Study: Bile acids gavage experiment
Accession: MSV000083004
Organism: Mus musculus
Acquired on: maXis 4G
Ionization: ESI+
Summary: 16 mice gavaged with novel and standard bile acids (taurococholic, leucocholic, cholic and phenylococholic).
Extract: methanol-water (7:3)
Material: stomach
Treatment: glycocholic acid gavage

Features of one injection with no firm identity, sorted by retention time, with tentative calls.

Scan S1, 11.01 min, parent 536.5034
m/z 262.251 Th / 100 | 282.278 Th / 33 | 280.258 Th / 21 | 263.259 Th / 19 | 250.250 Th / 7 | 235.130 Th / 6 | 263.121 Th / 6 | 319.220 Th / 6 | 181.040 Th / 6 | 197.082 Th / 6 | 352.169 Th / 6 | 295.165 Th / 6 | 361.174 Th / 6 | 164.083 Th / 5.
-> Best ion formula, uncertain: C34H66NO3+. This scan alone may not settle the call.

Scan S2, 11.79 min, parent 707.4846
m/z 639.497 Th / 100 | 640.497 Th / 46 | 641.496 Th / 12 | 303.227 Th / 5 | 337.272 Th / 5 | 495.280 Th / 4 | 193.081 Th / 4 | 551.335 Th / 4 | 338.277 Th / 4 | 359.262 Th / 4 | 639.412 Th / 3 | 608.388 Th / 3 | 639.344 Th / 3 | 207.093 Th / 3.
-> Best ion formula, uncertain: C42H68NaO7+. This ion alone may not settle the call.

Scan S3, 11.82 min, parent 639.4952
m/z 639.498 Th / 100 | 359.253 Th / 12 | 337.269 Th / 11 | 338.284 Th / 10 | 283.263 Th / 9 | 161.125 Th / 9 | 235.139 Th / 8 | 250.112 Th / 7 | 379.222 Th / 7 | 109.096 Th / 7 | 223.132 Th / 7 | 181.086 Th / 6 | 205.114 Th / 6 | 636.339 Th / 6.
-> Best ion formula, uncertain: C41H67O5+. This scan alone may not settle the call.

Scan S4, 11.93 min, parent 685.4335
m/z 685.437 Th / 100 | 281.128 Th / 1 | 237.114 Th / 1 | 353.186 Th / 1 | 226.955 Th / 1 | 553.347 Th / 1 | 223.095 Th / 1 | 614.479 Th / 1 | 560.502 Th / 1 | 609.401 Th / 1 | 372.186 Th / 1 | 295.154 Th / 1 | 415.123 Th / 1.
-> Best ion formula, uncertain: C42H63NaO4P+. This ion alone may not settle the call.

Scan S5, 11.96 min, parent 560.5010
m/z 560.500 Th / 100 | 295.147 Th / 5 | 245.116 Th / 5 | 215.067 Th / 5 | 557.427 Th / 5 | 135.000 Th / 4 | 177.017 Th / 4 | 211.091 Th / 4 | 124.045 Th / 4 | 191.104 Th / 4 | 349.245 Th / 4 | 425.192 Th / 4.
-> Best ion formula, uncertain: C34H67NNaO3+. This ion alone may not settle the call.

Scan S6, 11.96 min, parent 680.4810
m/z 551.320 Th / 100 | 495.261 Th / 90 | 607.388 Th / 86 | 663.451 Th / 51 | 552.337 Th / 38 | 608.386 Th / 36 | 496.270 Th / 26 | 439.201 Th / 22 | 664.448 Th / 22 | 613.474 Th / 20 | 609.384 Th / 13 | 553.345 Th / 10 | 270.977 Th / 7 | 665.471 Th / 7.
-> Best ion formula, uncertain: C42H67NO4P+. This scan alone may not settle the call.
Peak assignments: m/z 664.448 C41H63NO4P+ loss of CH4; m/z 663.451 C42H64O4P+ loss of NH3; m/z 613.474 C39H66O3P+ loss of C3HNO; m/z 608.386 C37H55NO4P+ loss of C5H12; m/z 607.388 C38H56O4P+ loss of C4H11N; m/z 553.345 C34H50O4P+; m/z 552.337 C34H49O4P+•

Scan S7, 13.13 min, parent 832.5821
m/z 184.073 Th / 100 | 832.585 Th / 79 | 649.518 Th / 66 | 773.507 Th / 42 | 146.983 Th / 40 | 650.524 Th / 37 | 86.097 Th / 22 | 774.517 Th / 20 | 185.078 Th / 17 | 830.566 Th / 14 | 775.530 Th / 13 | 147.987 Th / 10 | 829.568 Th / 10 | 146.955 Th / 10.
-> Best ion formula, uncertain: C46H84NNaO8P+. Class: Glycerophospholipids.
Peak assignments: m/z 832.585 precursor; m/z 774.517 C43H76NaO8P+•; m/z 773.507 C43H75NaO8P+ loss of C3H9N; m/z 650.524 C37H74NNaO4P+; m/z 86.097 C5H12N+

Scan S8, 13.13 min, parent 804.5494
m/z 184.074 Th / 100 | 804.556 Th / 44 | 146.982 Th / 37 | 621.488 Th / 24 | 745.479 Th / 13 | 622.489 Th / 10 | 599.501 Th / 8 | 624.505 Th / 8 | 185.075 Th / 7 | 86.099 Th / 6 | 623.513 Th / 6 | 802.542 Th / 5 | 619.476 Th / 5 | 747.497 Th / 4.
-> Probably PC 38:7, C46H78NO8P, as [M+H]+.
Peak assignments: m/z 804.556 precursor; m/z 747.497 C43H72O8P+ loss of C3H7N; m/z 745.479 C43H70O8P+ loss of C3H9N; m/z 599.501 C39H67O4+

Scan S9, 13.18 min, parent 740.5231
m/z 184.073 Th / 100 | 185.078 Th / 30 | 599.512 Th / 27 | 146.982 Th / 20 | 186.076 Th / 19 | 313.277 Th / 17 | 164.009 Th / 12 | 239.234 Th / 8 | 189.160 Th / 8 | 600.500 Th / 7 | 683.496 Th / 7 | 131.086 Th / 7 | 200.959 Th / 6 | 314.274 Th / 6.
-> Best ion formula, uncertain: C41H75NO8P+.
Peak assignments: m/z 600.500 C38H66NO4+; m/z 313.277 C22H35N+•; m/z 131.086 C10H11+

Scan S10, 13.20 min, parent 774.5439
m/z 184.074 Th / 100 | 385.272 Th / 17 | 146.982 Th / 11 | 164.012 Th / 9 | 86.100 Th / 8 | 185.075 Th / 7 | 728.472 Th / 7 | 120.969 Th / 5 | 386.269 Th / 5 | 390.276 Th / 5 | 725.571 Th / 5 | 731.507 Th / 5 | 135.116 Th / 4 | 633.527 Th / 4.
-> Best ion formula, uncertain: C45H77NO7P+.
Peak assignments: m/z 390.276 C20H41NO4P+; m/z 120.969 C2H2O4P+

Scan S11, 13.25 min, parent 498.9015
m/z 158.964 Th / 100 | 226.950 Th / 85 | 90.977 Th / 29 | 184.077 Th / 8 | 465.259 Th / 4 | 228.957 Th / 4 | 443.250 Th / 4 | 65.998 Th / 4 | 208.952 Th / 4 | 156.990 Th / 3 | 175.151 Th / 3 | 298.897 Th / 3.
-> Likely inorganic or metal-containing ion.

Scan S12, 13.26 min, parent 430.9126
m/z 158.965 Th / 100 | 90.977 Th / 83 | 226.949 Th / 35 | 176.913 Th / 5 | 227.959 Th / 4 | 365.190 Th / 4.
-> Reads as salt cluster ion (C6H6O12Na7+).

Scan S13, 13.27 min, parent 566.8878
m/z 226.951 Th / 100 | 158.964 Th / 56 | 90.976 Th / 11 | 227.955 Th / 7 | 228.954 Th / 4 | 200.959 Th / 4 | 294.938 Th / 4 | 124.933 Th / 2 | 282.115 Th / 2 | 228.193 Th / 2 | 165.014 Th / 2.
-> Likely inorganic or metal-containing ion.

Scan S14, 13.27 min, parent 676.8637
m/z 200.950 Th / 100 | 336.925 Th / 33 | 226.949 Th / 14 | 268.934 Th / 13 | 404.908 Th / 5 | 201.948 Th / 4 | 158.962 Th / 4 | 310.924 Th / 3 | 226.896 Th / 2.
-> Likely inorganic or metal-containing ion.

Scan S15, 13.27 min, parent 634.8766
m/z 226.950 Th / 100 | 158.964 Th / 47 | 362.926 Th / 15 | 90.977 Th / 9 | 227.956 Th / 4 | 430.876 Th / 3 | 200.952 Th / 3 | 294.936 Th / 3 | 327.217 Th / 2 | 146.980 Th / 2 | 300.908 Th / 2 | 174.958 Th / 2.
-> Likely inorganic or metal-containing ion.

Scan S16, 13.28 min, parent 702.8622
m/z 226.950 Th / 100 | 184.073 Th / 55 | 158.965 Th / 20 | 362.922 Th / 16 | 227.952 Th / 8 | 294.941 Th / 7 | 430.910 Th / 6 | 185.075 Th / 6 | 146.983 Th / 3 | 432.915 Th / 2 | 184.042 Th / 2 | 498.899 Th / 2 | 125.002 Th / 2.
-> Reads as salt cluster ion (C10H6O16F6Na9+). This scan alone may not settle the call.

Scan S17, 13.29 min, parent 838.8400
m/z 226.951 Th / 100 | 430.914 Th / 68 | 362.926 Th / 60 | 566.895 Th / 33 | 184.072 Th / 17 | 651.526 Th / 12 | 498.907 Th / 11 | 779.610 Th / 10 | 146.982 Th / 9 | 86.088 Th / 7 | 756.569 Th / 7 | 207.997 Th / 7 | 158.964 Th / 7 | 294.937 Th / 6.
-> Reads as salt cluster ion (C12H12O24Na13+).

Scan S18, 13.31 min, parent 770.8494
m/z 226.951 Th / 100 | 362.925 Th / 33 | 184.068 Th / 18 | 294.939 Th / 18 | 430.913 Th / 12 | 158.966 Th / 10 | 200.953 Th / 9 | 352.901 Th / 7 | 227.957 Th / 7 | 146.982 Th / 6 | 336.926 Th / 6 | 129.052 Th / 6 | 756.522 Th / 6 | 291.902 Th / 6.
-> Reads as salt cluster ion (C11H7O18F6Na10+).
